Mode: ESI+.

dict(spectrum=1, pepmass=166.0886, productMz=np.array([77.0384, 79.0535, 91.0539, 93.0686, 95.0487, 103.0539, 104.0579, 105.0443, 118.0650, 120.0803]), rel_int=np.array([0.257, 0.111, 0.234, 0.080, 0.094, 1.000, 0.070, 0.119, 0.051, 0.375]), ion=["C6H5+ (C3H7NO2 lost)", "C6H7+ (C3H5NO2 lost)", "C7H7+ (C2H5NO2 lost)", "C7H9+ (C2H3NO2 lost)", "C6H7O+ (C3H5NO lost)", "C8H7+ (CH5NO2 lost)", "", "", "C8H8N+ (CH4O2 lost)", "C8H10N+ (CH2O2 lost)"])
[M+H]+ of C9H11NO2; best candidate, uncertain: Phenylalanine, NC(Cc1ccccc1)C(=O)O. It comes off at 0.5 min.
Possible structures for C9H11NO2 [M+H]+ (probability): Phenylalanine, NC(Cc1ccccc1)C(=O)O: 0.67 | not listed: 0.33

dict(spectrum=2, pepmass=451.2224, productMz=np.array([275.2754, 305.9368, 327.1102, 353.3779, 393.2107, 394.2114, 451.2159]), rel_int=np.array([0.033, 0.041, 0.049, 0.040, 0.295, 0.079, 1.000]), ion=["", "", "", "", "C19H29N4O5+ (C2H2O2 lost)", "", "C21H31N4O7+ precursor"])
Ion C21H31N4O7+, likely [M+H]+ of C21H30N4O7; structure open. A better scan would help confirm this. It comes off at 3.0 min.
Possible structures for C21H30N4O7 [M+H]+ (probability): CC(N)C(=O)NC(CC(=O)O)C(=O)NC(Cc1ccccc1)C(=O)NC(C(=O)O)C(C)C (in silico): 0.14 | not listed: 0.86

dict(spectrum=3, pepmass=514.3320, productMz=np.array([70.0648, 86.0959, 187.1079, 187.1430, 188.1097, 197.1275, 211.1446, 215.1371, 300.1939, 310.2125]), rel_int=np.array([0.216, 0.333, 1.000, 0.087, 0.110, 0.345, 0.045, 0.089, 0.042, 0.050]), ion=["C4H8N+", "C5H12N+", "C8H15N2O3+", "C9H19N2O2+", "", "C10H17N2O2+", "", "C10H19N2O3+", "", ""])
Best ion formula, uncertain: C24H44N5O7+. It comes off at 3.3 min.

dict(spectrum=4, pepmass=475.2992, productMz=np.array([70.0652, 89.0596, 120.0803, 219.1484, 229.1546, 230.1582, 349.1852, 393.2080, 437.2361, 449.2368]), rel_int=np.array([0.212, 0.158, 0.387, 0.144, 1.000, 0.142, 0.150, 0.156, 0.161, 0.114]), ion=["C4H8N+", "", "C8H10N+", "C13H19N2O+", "C11H21N2O3+", "", "", "C19H29N4O5+ (C6H10 lost)", "", ""])
Ion C25H39N4O5+, likely [M+H]+ of C25H38N4O5; structure open. A better scan would help confirm this. It comes off at 3.7 min.

dict(spectrum=5, pepmass=603.3221, productMz=np.array([159.0901, 171.1145, 287.1444, 288.1409, 343.1651, 344.1734, 466.2361, 568.3064, 568.8053, 569.3165]), rel_int=np.array([0.159, 0.121, 0.204, 0.103, 1.000, 0.103, 0.112, 0.733, 0.325, 0.151]), ion=["C10H11N2+", "C13H15+", "", "", "C19H23N2O4+", "", "", "", "", ""])
Ion C29H43N6O8+, likely [M+H]+ of C29H42N6O8; structure open. A better scan would help confirm this. It comes off at 3.7 min.

dict(spectrum=6, pepmass=609.3339, productMz=np.array([87.0443, 89.0617, 133.0854, 221.1373, 269.1446, 301.1197, 437.2328, 537.2803, 590.3034, 607.2974]), rel_int=np.array([0.241, 0.654, 1.000, 0.346, 0.230, 0.226, 0.428, 0.366, 0.249, 0.237]), ion=["C4H7O2+", "", "", "", "C8H21N4O6+", "", "", "", "", ""])
Ion C33H45N4O7+, likely [M+H]+ of C33H44N4O7; structure open. A better scan would help confirm this. It comes off at 3.8 min.

dict(spectrum=7, pepmass=311.0855, productMz=np.array([92.0492, 108.0441, 109.0476, 141.0526, 154.0609, 156.0113, 156.0762, 157.0782, 173.0586, 245.1026]), rel_int=np.array([0.427, 0.571, 0.069, 0.099, 0.174, 0.274, 1.000, 0.069, 0.159, 0.070]), ion=["C6H6N+", "C6H6NO+", "", "", "C6H8N3O2+", "C6H6NO2S+", "C6H10N3O2+", "", "", "C12H13N4O2+ (H2O2S lost)"])
[M+H]+ of C12H14N4O4S; best candidate, uncertain: Sulfadimethoxine, COc1cc(NS(=O)(=O)c2ccc(N)cc2)nc(OC)n1. A better scan would help confirm this. It comes off at 3.9 min.
Possible structures for C12H14N4O4S [M+H]+ (probability): Sulfadimethoxine, COc1cc(NS(=O)(=O)c2ccc(N)cc2)nc(OC)n1: 0.66 | Sulfadoxine, COc1ncnc(NS(=O)(=O)c2ccc(N)cc2)c1OC: 0.07 | sulphamoprine, COc1cc(OC)nc(NS(=O)(=O)c2ccc(N)cc2)n1: 0.05 | not listed: 0.22

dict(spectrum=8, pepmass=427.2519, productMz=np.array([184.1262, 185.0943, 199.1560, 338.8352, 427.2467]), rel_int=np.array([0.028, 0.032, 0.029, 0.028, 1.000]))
Best ion formula, uncertain: C24H36NaO5+. A better scan would help confirm this. It comes off at 4.5 min.

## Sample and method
Sample origin: Homo sapiens
Mass spectrometer: maXis
Preparation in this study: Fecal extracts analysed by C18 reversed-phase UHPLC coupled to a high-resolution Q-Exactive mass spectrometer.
Sample metadata: clinical group: Crohn's disease; material: feces
Study: IBD Severity Part 2 Human Samples
Tags: Human, IBD, Fecal, Serum
